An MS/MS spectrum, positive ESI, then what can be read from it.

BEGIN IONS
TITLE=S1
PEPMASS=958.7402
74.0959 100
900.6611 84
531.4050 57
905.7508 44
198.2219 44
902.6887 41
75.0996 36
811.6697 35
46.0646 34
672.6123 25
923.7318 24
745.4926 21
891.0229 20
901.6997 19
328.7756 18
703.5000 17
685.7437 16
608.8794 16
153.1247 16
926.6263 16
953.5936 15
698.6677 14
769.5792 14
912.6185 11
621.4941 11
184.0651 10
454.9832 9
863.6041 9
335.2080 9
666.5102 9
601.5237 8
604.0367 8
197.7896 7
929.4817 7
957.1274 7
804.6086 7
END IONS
Low-mass fragments fit 74.0959 C4H12N+, 46.0646 C2H8N+.

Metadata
Source: Homo sapiens
MS platform: 6545 Q-TOF LC/MS
Title: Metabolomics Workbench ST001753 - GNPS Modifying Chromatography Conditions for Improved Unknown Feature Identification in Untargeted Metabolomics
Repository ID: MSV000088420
